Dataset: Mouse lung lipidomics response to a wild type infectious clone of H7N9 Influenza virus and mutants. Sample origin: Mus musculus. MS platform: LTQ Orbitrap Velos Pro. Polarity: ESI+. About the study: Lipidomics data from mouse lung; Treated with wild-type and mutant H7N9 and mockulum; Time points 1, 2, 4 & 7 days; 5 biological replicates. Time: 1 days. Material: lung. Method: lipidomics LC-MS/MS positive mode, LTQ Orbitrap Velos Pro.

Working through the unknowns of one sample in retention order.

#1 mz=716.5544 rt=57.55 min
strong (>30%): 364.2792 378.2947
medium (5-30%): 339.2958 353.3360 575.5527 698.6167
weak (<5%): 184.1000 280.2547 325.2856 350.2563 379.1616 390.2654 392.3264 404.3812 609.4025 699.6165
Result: The ion is C40H79NO7P+. This scan alone may not settle the call.

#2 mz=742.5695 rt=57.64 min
strong (>30%): 184.0722 537.5207 [C35H69O3+] 683.4939 [C37H73NaO7P+]
medium (5-30%): 146.9810 [C2H5NaO4P+] 353.3030 [C22H41O3+] 559.5038 742.5670 [C40H82NNaO7P+ precursor]
weak (<5%): 164.0073 185.0760 339.2876 365.3026 579.5291 601.5129 682.4768
Result: Tentative composition C40H82NNaO7P+. Likely class: Glycerophospholipids. This scan alone may not settle the call.

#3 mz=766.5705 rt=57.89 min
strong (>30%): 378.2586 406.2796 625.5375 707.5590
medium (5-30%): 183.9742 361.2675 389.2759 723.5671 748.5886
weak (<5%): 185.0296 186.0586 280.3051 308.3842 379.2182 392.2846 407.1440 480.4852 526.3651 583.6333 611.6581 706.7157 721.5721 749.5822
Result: The ion is C44H81NO7P+. This scan alone may not settle the call.

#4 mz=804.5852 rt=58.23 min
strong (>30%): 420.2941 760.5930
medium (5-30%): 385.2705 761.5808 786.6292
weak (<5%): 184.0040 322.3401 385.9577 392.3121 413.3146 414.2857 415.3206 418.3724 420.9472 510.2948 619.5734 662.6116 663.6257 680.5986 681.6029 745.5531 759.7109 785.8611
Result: Tentative composition C47H83NO7P+.

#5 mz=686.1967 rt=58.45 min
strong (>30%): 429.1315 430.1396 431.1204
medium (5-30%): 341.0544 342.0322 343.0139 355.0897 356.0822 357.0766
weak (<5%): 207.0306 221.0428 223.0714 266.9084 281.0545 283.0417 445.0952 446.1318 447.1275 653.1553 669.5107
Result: Reads as siloxane background ion. This scan alone may not settle the call.

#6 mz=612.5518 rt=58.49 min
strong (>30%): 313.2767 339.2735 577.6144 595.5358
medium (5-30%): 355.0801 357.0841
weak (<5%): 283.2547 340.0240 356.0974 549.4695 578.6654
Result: Tentative composition C37H74NO5+. Some main peaks are unassigned, so the spectrum may be mixed.

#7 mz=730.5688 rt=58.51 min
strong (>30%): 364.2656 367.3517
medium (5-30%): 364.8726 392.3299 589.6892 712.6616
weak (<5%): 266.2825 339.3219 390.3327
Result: Tentative composition C41H81NO7P+. This scan alone may not settle the call.

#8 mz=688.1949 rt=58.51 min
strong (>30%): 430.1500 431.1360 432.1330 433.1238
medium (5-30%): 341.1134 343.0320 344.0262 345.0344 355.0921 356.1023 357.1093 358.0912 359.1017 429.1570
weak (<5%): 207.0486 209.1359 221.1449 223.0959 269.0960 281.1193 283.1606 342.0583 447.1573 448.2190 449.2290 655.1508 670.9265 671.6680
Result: Ranked ion formulas (unconfirmed): C34H35NNaO13+, score 0.17.

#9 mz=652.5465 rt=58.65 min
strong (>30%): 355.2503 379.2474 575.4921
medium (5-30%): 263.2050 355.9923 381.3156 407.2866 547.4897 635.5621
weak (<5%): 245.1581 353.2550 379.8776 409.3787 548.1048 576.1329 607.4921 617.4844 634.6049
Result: Tentative composition C39H74NO6+.

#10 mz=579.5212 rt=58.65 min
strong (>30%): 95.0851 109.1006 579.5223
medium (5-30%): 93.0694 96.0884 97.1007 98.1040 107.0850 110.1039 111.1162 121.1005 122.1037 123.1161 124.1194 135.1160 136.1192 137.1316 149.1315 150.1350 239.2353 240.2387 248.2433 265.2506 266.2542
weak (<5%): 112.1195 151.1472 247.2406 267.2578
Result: By mass alone: 151.1472 C11H19+, 149.1315 C11H17+, 137.1316 C10H17+, 135.1160 C10H15+, 123.1161 C9H15+, 121.1005 C9H13+, 111.1162 C8H15+, 109.1006 C8H13+, 107.0850 C8H11+, 97.1007 C7H13+, 95.0851 C7H11+, 93.0694 C7H9+. Ranked ion formulas (unconfirmed): C39H67N2O+, score 0.10.

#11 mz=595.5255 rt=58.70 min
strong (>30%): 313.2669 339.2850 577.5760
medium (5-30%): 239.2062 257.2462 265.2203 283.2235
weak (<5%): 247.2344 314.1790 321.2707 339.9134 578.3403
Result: Tentative composition C37H71O5+. Some main peaks are unassigned, so the spectrum may be mixed.

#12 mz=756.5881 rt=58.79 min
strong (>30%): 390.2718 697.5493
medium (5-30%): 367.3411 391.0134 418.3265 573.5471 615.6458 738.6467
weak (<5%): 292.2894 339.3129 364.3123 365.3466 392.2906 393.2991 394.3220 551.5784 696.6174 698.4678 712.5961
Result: The ion is C43H83NO7P+. This scan alone may not settle the call.

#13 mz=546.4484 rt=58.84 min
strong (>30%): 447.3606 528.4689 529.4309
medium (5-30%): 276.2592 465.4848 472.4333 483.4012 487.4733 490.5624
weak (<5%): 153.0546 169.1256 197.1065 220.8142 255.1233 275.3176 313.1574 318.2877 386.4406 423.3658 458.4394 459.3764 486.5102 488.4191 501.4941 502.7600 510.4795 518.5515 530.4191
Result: Tentative composition C34H60NO4+.

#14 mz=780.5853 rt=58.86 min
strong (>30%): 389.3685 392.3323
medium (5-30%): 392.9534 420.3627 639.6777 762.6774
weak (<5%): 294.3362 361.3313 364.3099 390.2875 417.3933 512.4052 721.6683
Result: Tentative composition C45H83NO7P+.

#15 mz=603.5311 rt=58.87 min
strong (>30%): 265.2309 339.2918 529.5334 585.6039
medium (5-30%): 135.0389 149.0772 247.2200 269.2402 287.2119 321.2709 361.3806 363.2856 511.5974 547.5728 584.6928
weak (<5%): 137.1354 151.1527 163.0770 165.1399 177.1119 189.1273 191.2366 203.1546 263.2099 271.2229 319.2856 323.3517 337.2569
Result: Tentative composition C39H71O4+. Some main peaks are unassigned, so the spectrum may be mixed.
